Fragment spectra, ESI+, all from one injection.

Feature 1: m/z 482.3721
(57.0346,100.0) "C3H5O+"
(59.0501,22.3) "C3H7O+"
(88.8950,4.7)
(99.0811,7.3) "C6H11O+"
(111.8624,6.1)
(115.0756,8.8) "C6H11O2+"
(157.1226,21.3) "C9H17O2+"
Result: C24H52NO8+; most likely C24H48O8 as [M+NH4]+. No structure assigned. RT 4016 s.
Candidates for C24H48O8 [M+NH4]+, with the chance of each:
  C=CCOCC(C)OCC(C)OCC(C)OCC(C)OCC(C)OCC(C)OCC(C)O (in silico): 22%
  other: 78%

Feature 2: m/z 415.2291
(114.9702,6.0)
(119.0860,100.0) "C9H11+"
(135.0810,10.1) "C9H11O+"
(136.0759,6.7) "C8H10NO+"
(138.0921,13.0) "C8H12NO+"
(189.1642,28.2) "C14H21+"
(199.1487,7.4) "C15H19+"
(217.1582,10.5) "C15H21O+"
(234.1855,46.1) "C15H24NO+"
(235.1696,8.3) "C15H23O2+"
(252.1960,45.5) "C15H26NO2+"
(337.1429,7.0)
(381.3667,7.3)
Result: Tentative composition C20H35N2O5S+. A better scan would help confirm this. RT 4016 s.

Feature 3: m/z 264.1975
(121.1018,7.5) "C9H13+"
(177.1640,21.4) "C13H21+ loss of C3H5NO2"
(194.1906,59.4) "C13H24N+ loss of C3H2O2"
(198.8063,4.8)
(215.0375,4.6)
(222.1846,7.4) "C14H24NO+ loss of C2H2O"
(225.0426,4.5)
(236.2001,10.1)
(264.1959,100.0) "precursor"
Result: C16H26NO2+; most likely C16H25NO2 as [M+H]+. No structure assigned. RT 4017 s.

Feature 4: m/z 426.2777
(192.1384,31.5) "C12H18NO+"
(248.2009,100.0) "C16H26NO+"
(349.2271,12.4) "C23H29N2O+ loss of C2H7NO2"
(351.2431,3.1)
(377.2220,35.6) "C24H29N2O2+ loss of CH7NO"
(379.2244,2.7)
(394.2489,40.0) "C24H32N3O2+ loss of CH4O"
(426.2780,2.5) "precursor"
Result: C25H36N3O3+; most likely C25H35N3O3 as [M+H]+. No structure assigned. RT 4017 s.

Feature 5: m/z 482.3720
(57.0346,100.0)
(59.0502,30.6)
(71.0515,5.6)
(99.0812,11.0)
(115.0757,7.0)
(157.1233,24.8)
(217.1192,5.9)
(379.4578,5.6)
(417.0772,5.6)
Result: By mass alone: 157.1233 C9H17O2+, 99.0812 C6H11O+, 59.0502 C3H7O+. No formula scored well. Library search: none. RT 4018 s.

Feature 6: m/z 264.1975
(95.1133,4.9)
(121.1019,5.6) "C9H13+"
(158.1684,5.1)
(177.1640,11.1) "C13H21+ loss of C3H5NO2"
(194.1905,45.5) "C13H24N+ loss of C3H2O2"
(222.1855,18.4) "C14H24NO+ loss of C2H2O"
(236.2023,9.5) "C15H26NO+ loss of CO"
(249.2070,4.9)
(264.1958,100.0) "precursor"
Result: C16H26NO2+; most likely C16H25NO2 as [M+H]+. No structure assigned. RT 4018 s.

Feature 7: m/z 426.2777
(179.0818,2.2)
(192.1383,31.6) "C12H18NO+"
(248.2009,100.0) "C16H26NO+"
(349.2274,12.5) "C23H29N2O+ loss of C2H7NO2"
(351.2423,2.8)
(377.2221,36.9) "C24H29N2O2+ loss of CH7NO"
(379.2278,2.9)
(381.2528,2.2)
(394.2490,43.5) "C24H32N3O2+ loss of CH4O"
(426.2736,2.3) "precursor"
Result: C25H36N3O3+; most likely C25H35N3O3 as [M+H]+. No structure assigned. RT 4019 s.

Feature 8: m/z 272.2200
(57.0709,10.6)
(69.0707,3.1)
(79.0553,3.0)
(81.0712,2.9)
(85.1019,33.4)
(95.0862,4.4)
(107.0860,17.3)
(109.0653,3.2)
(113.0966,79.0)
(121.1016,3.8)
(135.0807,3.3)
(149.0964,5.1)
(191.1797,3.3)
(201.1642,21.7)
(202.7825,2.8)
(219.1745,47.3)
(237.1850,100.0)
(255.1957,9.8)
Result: By mass alone: 57.0709 C4H9+. No formula scored well. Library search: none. RT 4019 s.

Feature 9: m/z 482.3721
(57.0346,100.0) "C3H5O+"
(59.0502,13.5) "C3H7O+"
(75.0857,5.5)
(81.0708,7.4) "C6H9+"
(99.0809,13.2) "C6H11O+"
(115.0753,5.7) "C6H11O2+"
(157.1228,22.9) "C9H17O2+"
(207.7973,6.5)
(233.8140,5.3)
(239.9178,6.2)
Result: C24H52NO8+; most likely C24H48O8 as [M+NH4]+. No structure assigned. Likely class: Organooxygen compounds. RT 4020 s.
Candidates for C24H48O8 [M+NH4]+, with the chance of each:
  C=CCOCC(C)OCC(C)OCC(C)OCC(C)OCC(C)OCC(C)OCC(C)O (in silico): 22%
  other: 78%

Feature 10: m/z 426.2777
(192.1383,34.0) "C12H18NO+"
(248.2009,100.0) "C16H26NO+"
(349.2276,11.0) "C23H29N2O+ loss of C2H7NO2"
(350.2350,2.6)
(351.2431,3.4)
(377.2224,33.9) "C24H29N2O2+ loss of CH7NO"
(379.2253,2.3)
(381.2520,2.5)
(394.2488,39.9) "C24H32N3O2+ loss of CH4O"
(426.2769,2.2) "precursor"
Result: C25H36N3O3+; most likely C25H35N3O3 as [M+H]+. No structure assigned. RT 4020 s.

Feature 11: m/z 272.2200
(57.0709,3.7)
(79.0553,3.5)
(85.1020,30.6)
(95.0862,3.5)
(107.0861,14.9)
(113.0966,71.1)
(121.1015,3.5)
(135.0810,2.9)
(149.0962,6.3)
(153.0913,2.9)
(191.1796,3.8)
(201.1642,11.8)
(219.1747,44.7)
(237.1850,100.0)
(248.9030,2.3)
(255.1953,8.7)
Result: No formula scored well. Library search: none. RT 4021 s.

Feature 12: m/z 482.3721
(57.0346,100.0) "C3H5O+"
(59.0502,32.9) "C3H7O+"
(99.0811,13.6) "C6H11O+"
(106.0530,6.4)
(115.0755,9.6) "C6H11O2+"
(157.1228,31.2) "C9H17O2+"
(174.1990,6.7)
(207.2182,7.3)
(214.7873,6.0)
(216.0174,7.2)
(391.2970,7.1)
Result: C24H52NO8+; most likely C24H48O8 as [M+NH4]+. No structure assigned. RT 4021 s.
Candidates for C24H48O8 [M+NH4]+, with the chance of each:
  C=CCOCC(C)OCC(C)OCC(C)OCC(C)OCC(C)OCC(C)OCC(C)O (in silico): 22%
  other: 78%

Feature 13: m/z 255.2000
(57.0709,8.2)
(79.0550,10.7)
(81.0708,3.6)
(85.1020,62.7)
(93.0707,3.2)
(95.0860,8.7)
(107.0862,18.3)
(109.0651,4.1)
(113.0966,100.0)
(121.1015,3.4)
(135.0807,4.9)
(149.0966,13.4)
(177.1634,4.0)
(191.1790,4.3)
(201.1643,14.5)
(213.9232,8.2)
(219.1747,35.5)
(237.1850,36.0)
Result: No formula scored well. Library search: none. RT 4021 s.

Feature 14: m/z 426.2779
(192.1384,30.5) "C12H18NO+"
(248.2009,100.0) "C16H26NO+"
(349.2272,10.4) "C23H29N2O+ loss of C2H7NO2"
(351.2430,2.6)
(377.2221,34.9) "C24H29N2O2+ loss of CH7NO"
(379.2260,3.1)
(394.2490,39.7) "C24H32N3O2+ loss of CH4O"
(426.2760,3.4) "precursor"
Result: C25H36N3O3+; most likely C25H35N3O3 as [M+H]+. No structure assigned. RT 4022 s.

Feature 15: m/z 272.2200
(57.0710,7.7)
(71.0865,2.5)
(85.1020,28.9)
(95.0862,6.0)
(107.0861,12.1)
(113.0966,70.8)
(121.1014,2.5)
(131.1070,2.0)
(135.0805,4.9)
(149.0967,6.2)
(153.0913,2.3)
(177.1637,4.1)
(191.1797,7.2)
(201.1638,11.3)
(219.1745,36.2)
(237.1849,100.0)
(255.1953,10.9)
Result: By mass alone: 57.0710 C4H9+. No formula scored well. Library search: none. RT 4022 s.

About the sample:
Species: Streptomyces coelicolor
Mass spectrometer: Diones UltiMate 3000
Preparation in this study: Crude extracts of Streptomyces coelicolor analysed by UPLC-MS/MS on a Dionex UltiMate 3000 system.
Study: Streptomyces data August 2019
